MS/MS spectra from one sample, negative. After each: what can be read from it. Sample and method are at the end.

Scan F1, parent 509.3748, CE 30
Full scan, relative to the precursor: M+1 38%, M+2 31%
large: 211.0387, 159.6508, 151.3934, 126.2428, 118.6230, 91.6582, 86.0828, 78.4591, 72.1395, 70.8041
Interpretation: The ion is C31H54ClO3-. This ion alone may not settle the call. Much of the strong signal is not assigned to this ion. tR 5.6 min.

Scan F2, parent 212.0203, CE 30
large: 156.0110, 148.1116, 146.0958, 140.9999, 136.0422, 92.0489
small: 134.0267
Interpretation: No confident match or formula. The spectrum may be mixed. tR 5.4 min.

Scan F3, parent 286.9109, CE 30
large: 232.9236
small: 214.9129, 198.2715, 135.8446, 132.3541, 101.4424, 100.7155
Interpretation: Likely inorganic or metal-containing ion. This scan alone may not settle the call. (p = 0.78). tR 5.2 min.

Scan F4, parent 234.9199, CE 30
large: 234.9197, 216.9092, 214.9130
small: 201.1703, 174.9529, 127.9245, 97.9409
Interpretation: Likely inorganic or metal-containing ion. This scan alone may not settle the call. (p = 0.77). tR 4.7 min.

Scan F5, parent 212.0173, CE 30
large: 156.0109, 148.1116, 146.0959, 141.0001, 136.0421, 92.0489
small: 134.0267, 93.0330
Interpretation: Unassigned. The spectrum may be mixed. tR 5.4 min.

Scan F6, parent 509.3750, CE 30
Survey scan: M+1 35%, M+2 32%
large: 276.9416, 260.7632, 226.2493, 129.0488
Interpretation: The ion is C31H54ClO3-. This ion alone may not settle the call. Much of the strong signal is not assigned to this ion. tR 5.5 min.

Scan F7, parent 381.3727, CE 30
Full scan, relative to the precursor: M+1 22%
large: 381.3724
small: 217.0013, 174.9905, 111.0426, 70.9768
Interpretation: Best ion formula, uncertain: C25H49O2-. tR 5.5 min.

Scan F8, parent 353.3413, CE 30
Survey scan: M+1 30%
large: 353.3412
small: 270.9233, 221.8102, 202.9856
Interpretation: Best ion formula, uncertain: C23H45O2-. tR 4.8 min.

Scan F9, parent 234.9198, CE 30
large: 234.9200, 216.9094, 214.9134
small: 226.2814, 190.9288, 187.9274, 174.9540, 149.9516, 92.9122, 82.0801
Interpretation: Likely inorganic or metal-containing ion. This scan alone may not settle the call. (p = 0.78) The spectrum may be mixed. tR 5.3 min.

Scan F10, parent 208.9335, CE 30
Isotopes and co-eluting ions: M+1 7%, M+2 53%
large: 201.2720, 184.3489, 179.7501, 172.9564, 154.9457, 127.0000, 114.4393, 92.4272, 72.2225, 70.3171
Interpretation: Best ion formula, uncertain: C7H4Cl3O-. This scan alone may not settle the call. Much of the strong signal is not assigned to this ion. tR 4.8 min.

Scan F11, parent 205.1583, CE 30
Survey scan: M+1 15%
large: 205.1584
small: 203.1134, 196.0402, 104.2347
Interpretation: The ion is C14H21O-. May be an in-source fragment. tR 5.6 min.

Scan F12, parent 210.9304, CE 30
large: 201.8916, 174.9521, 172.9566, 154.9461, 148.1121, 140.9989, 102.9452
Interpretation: Likely inorganic or metal-containing ion. (p = 0.80). tR 5.2 min.

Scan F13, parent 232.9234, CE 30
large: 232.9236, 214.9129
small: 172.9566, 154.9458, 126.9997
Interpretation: Likely inorganic or metal-containing ion. (p = 0.80). tR 4.8 min.

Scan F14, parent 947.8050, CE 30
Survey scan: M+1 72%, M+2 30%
large: 473.3984 [C31H53O3-]
small: 871.5377, 473.4592, 235.7332, 192.8345
Interpretation: Best ion formula, uncertain: C62H107O6-. This scan alone may not settle the call. (p = 0.86). tR 5.5 min.

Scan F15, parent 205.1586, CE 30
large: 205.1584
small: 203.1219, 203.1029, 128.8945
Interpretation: Best ion formula, uncertain: C14H21O-. tR 5.4 min.

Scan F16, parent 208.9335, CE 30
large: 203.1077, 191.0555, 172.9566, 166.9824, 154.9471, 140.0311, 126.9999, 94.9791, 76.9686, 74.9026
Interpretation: Best ion formula, uncertain: C7H4Cl3O-. This scan alone may not settle the call. Much of the strong signal is not assigned to this ion. tR 4.9 min.

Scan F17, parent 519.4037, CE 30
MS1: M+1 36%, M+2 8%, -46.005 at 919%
large: 473.3986 [C31H53O3- loss of CH2O2]
small: 304.2242, 304.1877, 216.0428
Interpretation: The ion is C32H55O5-. This scan alone may not settle the call. (p = 0.95). tR 5.5 min.

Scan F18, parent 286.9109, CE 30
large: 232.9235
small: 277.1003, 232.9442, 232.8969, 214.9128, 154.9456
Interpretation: Likely metal adduct ion. (p = 0.62). tR 4.7 min.

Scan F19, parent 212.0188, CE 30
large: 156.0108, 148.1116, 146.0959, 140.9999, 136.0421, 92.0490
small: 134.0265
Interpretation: Unassigned. The spectrum may be mixed. tR 4.9 min.

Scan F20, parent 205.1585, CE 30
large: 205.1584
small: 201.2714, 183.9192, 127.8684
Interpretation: Best ion formula, uncertain: C14H21O-. This scan alone may not settle the call. tR 4.9 min.

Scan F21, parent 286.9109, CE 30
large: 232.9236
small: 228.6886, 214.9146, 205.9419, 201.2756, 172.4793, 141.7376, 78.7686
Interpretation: Likely inorganic or metal-containing ion. This scan alone may not settle the call. (p = 0.78). tR 5.2 min.

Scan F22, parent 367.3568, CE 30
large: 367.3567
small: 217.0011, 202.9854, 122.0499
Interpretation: Best ion formula, uncertain: C24H47O2-. The spectrum may be mixed. tR 5.2 min.

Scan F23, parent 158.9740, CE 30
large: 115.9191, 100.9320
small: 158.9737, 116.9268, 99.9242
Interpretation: Likely inorganic or metal-containing ion. (p = 0.80). tR 5.0 min.

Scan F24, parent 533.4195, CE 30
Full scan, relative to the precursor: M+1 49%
large: 508.4988, 473.3993 [C31H53O3- loss of C2H4O2], 200.6320, 173.9310, 112.6654, 107.6591
Interpretation: The ion is C33H57O5-. (p = 0.94). tR 5.5 min.

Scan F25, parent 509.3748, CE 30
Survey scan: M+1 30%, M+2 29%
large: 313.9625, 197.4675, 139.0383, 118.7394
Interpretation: The ion is C31H54ClO3-. This ion alone may not settle the call. Much of the strong signal is not assigned to this ion. tR 5.5 min.

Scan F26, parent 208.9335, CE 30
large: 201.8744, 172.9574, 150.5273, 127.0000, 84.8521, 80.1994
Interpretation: Likely inorganic or metal-containing ion. This scan alone may not settle the call. (p = 0.78). tR 5.4 min.

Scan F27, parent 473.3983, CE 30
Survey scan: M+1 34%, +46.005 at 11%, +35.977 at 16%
large: 473.3984 [precursor]
small: 269.2843 [C18H37O-], 267.2686 [C18H35O-], 196.9390
Interpretation: The ion is C31H53O3-. (p = 0.98). tR 5.5 min.
Possible structures for C31H54O3 [M-H]- (probability): octadecyl 2-[(4-hydroxyphenyl)methyl]hexanoate, CCCCCCCCCCCCCCCCCCOC(=O)C(CCCC)Cc1ccc(O)cc1, p=0.16 | octadecyl 3-(3-butyl-4-hydroxyphenyl)propanoate, CCCCCCCCCCCCCCCCCCOC(=O)CCc1ccc(O)c(CCCC)c1, p=0.11 | octadecyl 3-(4-hydroxyphenyl)-4,4-dimethylpentanoate, CCCCCCCCCCCCCCCCCCOC(=O)CC(c1ccc(O)cc1)C(C)(C)C, p=0.11 | octadecyl 2-[(4-hydroxyphenyl)methyl]-3,3-dimethylbutanoate, CCCCCCCCCCCCCCCCCCOC(=O)C(Cc1ccc(O)cc1)C(C)(C)C, p=0.11 | octadecyl 2-(4-hydroxyphenyl)-2-methylhexanoate, CCCCCCCCCCCCCCCCCCOC(=O)C(C)(CCCC)c1ccc(O)cc1, p=0.05 | something else, p=0.46

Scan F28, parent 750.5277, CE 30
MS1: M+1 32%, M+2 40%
large: 750.5317 [precursor], 714.5499 [C40H76NO9- loss of HCl], 534.4874 [C34H64NO3-], 119.0335 [C4H7O4-], 101.0231 [C4H5O3-], 89.0229, 71.0123
small: 552.5015, 290.3602, 113.0228 [C5H5O3-]
Interpretation: Ion C40H77ClNO9-, likely [M+Cl]- of C40H77NO9; structure open. (p = 0.75). tR 4.8 min.

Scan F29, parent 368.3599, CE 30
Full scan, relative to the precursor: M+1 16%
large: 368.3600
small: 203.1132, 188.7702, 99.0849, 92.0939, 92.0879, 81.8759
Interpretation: Best ion formula, uncertain: C24H47O2-. What was isolated is the M+1 isotope of that ion. tR 5.1 min.

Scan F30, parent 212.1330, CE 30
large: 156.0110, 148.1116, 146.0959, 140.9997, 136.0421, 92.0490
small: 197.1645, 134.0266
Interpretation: Unassigned. The spectrum may be mixed. tR 5.3 min.

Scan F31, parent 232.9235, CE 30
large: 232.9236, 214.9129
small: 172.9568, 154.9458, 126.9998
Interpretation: Likely inorganic or metal-containing ion. (p = 0.80). tR 5.2 min.

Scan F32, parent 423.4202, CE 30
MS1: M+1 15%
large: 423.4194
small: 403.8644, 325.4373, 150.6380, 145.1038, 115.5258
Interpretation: The ion is C28H55O2-. This scan alone may not settle the call. tR 5.1 min.

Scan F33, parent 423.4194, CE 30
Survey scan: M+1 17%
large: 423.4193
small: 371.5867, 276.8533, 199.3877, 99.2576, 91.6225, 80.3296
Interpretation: Best ion formula, uncertain: C28H55O2-. This scan alone may not settle the call. tR 5.2 min.

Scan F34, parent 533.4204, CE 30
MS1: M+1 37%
large: 473.3966 [C31H53O3- loss of C2H4O2], 307.2613 [C20H35O2-], 203.1183, 170.1776, 71.9039
Interpretation: Best ion formula, uncertain: C33H57O5-. (p = 0.90). tR 5.5 min.

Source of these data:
Source: Homo sapiens
Instrument: Thermo Q Exactive Plus Orbitrap
Material: jejunum lumen supernatant
Time: time point 7
Method: CSH, negative mode
Run details: factor: Time point 7
Title: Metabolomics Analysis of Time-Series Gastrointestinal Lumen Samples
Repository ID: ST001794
